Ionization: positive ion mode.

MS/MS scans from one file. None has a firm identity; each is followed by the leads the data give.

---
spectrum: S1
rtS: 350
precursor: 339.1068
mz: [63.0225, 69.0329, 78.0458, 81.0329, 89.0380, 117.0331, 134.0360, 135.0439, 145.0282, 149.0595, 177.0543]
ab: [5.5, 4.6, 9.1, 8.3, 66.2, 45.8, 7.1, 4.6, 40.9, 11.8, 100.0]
ion: ["C5H3+", "C4H5O+", null, "C5H5O+", "C7H5+", "C8H5O+", null, "C8H7O2+", "C9H5O2+", "C9H9O2+", "C10H9O3+"]
ID: [M+H-H2O]+ of C16H20O9; a weak lead is HY-N2723, COc1cc(C=CC(=O)OCC2OC(O)C(O)C(O)C2O)ccc1O or something close to it.
Possible structures for C16H20O9 [M+H-H2O]+ (probability): HY-N2723, COc1cc(C=CC(=O)OCC2OC(O)C(O)C(O)C2O)ccc1O: 0.19 | Feruloyl Hexoside, COc1cc(C=CC(=O)OC2OC(CO)C(O)C(O)C2O)ccc1O: 0.14 | other: 0.67

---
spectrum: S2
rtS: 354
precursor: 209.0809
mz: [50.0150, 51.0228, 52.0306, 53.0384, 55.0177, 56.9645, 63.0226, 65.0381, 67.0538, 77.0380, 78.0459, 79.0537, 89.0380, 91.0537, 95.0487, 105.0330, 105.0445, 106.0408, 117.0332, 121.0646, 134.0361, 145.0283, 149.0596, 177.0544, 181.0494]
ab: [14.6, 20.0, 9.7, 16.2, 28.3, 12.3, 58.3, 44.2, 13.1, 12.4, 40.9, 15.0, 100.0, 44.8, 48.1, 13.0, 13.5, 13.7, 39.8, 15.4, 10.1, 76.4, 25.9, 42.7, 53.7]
ion: ["C4H2+•", "C4H3+", null, "C4H5+", "C3H3O+", null, "C5H3+", "C5H5+", "C5H7+", "C6H5+", "C6H6+•", "C6H7+", "C7H5+", "C7H7+", "C6H7O+", "C7H5O+", null, "C7H6O+•", "C8H5O+ (loss of C3H8O3)", "C8H9O+ (loss of C3H4O3)", "C8H6O2+•", "C9H5O2+ (loss of C2H8O2)", "C9H9O2+ (loss of C2H4O2)", "C10H9O3+ (loss of CH4O)", "C9H9O4+ (loss of C2H4)"]
ID: [M+H]+ of C11H12O4; probably Methyl ferulate, COC(=O)C=Cc1ccc(O)c(OC)c1 or a near isomer.
Possible structures for C11H12O4 [M+H]+ (probability): Methyl ferulate, COC(=O)C=Cc1ccc(O)c(OC)c1: 0.34 | COC(=O)C1=CC2CC1C=C2C(=O)OC: 0.04 | COC(=O)C1=CCC2C(C(=O)OC)=CC12: 0.04 | other: 0.58

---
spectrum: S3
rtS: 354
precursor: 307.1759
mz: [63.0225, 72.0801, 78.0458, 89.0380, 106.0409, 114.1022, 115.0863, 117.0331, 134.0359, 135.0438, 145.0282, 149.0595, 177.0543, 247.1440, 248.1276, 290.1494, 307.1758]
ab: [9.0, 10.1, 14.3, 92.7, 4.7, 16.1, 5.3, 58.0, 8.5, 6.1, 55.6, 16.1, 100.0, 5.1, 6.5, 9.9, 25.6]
ion: ["C5H3+", "C4H10N+", "C6H6+•", "C7H5+", null, "C5H12N3+ from *CCCCNC(=N)N", "C5H11N2O+", "C8H5O+", null, "C8H7O2+", "C9H5O2+", "C9H9O2+ from *C=Cc1ccc(O)c(OC)c1", "C10H9O3+ feruloyl acylium", "C14H19N2O2+ (loss of CH4N2O)", "C14H18NO3+ from *CCCCNC(=O)C=Cc1ccc(O)c(OC)c1", "C15H20N3O3+ (loss of NH3)", "C15H23N4O3+ precursor"]
ID: [M+H]+ of C15H22N4O3, probably Feruloyl agmatine, COc1cc(C=CC(=O)NCCCCNC(=N)N)ccc1O.
Possible structures for C15H22N4O3 [M+H]+ (probability): Feruloyl agmatine, COc1cc(C=CC(=O)NCCCCNC(=N)N)ccc1O: 0.73 | other: 0.27

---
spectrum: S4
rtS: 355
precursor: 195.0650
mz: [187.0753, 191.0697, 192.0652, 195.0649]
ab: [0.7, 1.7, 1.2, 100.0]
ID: Best ion formula, uncertain: C10H11O4+.

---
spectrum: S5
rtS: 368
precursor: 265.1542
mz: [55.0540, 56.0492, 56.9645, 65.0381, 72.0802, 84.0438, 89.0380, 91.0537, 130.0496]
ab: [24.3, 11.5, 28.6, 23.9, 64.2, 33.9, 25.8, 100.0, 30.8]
ion: ["C4H7+", "C3H6N+", null, "C5H5+", "C4H10N+", "C4H6NO+", "C7H5+", "C7H7+", "C5H8NO3+"]
ID: [M+H]+ of C14H20N2O3; a weak lead is Valylphenylalanine, CC(C)C(N)C(=O)NC(Cc1ccccc1)C(=O)O or something close to it.
Possible structures for C14H20N2O3 [M+H]+ (probability): Valylphenylalanine, CC(C)C(N)C(=O)NC(Cc1ccccc1)C(=O)O: 0.28 | CC(C)C(NC(=O)CNCc1ccccc1)C(=O)O: 0.05 | other: 0.67

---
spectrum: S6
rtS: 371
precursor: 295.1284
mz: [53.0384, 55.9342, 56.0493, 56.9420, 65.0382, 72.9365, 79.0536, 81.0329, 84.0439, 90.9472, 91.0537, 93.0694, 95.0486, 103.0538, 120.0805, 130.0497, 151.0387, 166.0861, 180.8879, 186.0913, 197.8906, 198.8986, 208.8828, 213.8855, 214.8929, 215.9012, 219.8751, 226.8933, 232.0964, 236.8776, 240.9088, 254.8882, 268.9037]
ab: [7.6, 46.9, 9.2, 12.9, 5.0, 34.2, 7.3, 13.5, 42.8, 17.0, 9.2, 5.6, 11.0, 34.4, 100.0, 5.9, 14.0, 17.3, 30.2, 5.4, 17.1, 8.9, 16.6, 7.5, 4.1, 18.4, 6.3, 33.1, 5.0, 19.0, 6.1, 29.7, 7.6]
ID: [M+H]+ of C14H18N2O5; best candidate, uncertain: Glutamylphenylalanine, NC(CCC(=O)NC(Cc1ccccc1)C(=O)O)C(=O)O. Much of the strong signal is not assigned to this ion.

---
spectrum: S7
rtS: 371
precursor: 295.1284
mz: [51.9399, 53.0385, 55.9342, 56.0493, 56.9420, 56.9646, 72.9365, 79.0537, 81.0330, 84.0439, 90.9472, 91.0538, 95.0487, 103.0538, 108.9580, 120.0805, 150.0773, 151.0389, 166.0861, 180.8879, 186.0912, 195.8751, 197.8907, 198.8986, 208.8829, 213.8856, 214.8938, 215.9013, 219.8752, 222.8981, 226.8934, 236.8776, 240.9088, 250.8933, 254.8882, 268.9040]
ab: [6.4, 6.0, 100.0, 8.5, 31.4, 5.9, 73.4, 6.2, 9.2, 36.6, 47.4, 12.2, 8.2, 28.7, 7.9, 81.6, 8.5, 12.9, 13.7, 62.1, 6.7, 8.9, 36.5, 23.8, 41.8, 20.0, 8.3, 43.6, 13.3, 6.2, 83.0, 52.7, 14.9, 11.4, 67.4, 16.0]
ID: Ion formula C14H19N2O5+; adduct and structure open. This scan alone may not settle the call. Much of the strong signal is not assigned to this ion.

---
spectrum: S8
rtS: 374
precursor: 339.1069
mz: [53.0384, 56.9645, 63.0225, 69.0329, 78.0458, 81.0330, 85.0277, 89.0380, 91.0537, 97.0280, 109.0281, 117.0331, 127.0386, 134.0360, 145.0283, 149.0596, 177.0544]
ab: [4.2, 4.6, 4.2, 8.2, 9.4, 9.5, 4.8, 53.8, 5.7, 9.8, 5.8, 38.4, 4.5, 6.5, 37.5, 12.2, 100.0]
ion: ["C4H5+", null, "C5H3+", "C4H5O+", null, "C5H5O+", "C4H5O2+", "C7H5+", "C7H7+", "C5H5O2+", "C6H5O2+", "C8H5O+", "C6H7O3+", null, "C9H5O2+", "C9H9O2+", "C10H9O3+"]
ID: [M+H-H2O]+ of C16H20O9; a weak lead is HY-N2723, COc1cc(C=CC(=O)OCC2OC(O)C(O)C(O)C2O)ccc1O or something close to it.
Possible structures for C16H20O9 [M+H-H2O]+ (probability): HY-N2723, COc1cc(C=CC(=O)OCC2OC(O)C(O)C(O)C2O)ccc1O: 0.19 | Feruloyl Hexoside, COc1cc(C=CC(=O)OC2OC(CO)C(O)C(O)C2O)ccc1O: 0.14 | other: 0.67

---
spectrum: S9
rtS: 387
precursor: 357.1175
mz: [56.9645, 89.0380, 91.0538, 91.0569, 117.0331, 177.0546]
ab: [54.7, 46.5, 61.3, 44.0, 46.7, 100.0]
ion: [null, "C7H5+", "C7H7+", null, "C8H5O+", "C10H9O3+"]
ID: [M+H]+ of C16H20O9; a weak lead is Feruloyl Hexoside, COc1cc(C=CC(=O)OC2OC(CO)C(O)C(O)C2O)ccc1O or something close to it.
Possible structures for C16H20O9 [M+H]+ (probability): Feruloyl Hexoside, COc1cc(C=CC(=O)OC2OC(CO)C(O)C(O)C2O)ccc1O: 0.20 | other: 0.80

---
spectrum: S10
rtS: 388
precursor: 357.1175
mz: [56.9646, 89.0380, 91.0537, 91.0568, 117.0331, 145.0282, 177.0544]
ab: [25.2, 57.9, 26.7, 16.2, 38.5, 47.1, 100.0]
ion: [null, "C7H5+", "C7H7+", null, "C8H5O+", "C9H5O2+", "C10H9O3+"]
ID: [M+H]+ of C16H20O9; a weak lead is Feruloyl Hexoside, COc1cc(C=CC(=O)OC2OC(CO)C(O)C(O)C2O)ccc1O or something close to it.
Possible structures for C16H20O9 [M+H]+ (probability): Feruloyl Hexoside, COc1cc(C=CC(=O)OC2OC(CO)C(O)C(O)C2O)ccc1O: 0.20 | other: 0.80

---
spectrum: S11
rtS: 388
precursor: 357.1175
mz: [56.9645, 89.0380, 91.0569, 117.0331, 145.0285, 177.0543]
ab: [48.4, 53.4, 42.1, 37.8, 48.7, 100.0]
ion: [null, "C7H5+", null, "C8H5O+", "C9H5O2+", "C10H9O3+"]
ID: [M+H]+ of C16H20O9; a weak lead is Feruloyl Hexoside, COc1cc(C=CC(=O)OC2OC(CO)C(O)C(O)C2O)ccc1O or something close to it.
Possible structures for C16H20O9 [M+H]+ (probability): Feruloyl Hexoside, COc1cc(C=CC(=O)OC2OC(CO)C(O)C(O)C2O)ccc1O: 0.20 | other: 0.80

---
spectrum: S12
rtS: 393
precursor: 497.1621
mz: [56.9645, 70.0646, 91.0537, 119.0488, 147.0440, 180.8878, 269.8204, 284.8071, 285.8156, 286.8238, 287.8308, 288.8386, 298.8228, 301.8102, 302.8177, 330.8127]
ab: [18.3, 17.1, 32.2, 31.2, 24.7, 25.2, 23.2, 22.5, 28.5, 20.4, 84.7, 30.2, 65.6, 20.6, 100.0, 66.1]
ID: Low-mass fragments fit 91.0537 C7H7+, 70.0646 C4H8N+. Possible markers: 91.0537 (benzyl or tropylium), 70.0646 (proline immonium).

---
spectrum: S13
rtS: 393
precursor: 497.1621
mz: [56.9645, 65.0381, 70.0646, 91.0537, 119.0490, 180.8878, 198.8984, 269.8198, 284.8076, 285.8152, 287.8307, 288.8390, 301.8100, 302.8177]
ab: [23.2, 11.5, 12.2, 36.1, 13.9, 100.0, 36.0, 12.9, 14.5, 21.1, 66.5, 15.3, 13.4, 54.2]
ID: Low-mass fragments fit 91.0537 C7H7+, 70.0646 C4H8N+, 65.0381 C5H5+. Possible markers: 91.0537 (benzyl or tropylium).

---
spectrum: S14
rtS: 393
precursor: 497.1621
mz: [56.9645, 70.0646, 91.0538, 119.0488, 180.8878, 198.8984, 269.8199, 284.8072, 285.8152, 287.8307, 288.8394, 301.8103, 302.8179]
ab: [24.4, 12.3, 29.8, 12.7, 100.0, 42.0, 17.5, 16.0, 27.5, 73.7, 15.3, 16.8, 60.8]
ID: Low-mass fragments fit 91.0538 C7H7+, 70.0646 C4H8N+. Possible markers: 91.0538 (benzyl or tropylium).

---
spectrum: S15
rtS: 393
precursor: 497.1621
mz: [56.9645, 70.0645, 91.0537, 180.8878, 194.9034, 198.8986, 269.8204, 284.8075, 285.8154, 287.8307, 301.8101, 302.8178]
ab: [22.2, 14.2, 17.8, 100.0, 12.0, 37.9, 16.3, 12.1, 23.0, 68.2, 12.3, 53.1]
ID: Low-mass fragments fit 91.0537 C7H7+, 70.0645 C4H8N+. Possible markers: 91.0537 (benzyl or tropylium).

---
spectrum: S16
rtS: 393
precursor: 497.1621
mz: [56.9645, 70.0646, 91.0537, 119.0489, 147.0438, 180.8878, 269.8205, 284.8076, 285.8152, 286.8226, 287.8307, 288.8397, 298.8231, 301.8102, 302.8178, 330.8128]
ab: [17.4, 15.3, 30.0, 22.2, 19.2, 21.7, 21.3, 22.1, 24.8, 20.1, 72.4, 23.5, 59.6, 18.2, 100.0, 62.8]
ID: Low-mass fragments fit 91.0537 C7H7+, 70.0646 C4H8N+. Possible markers: 91.0537 (benzyl or tropylium), 70.0646 (proline immonium).
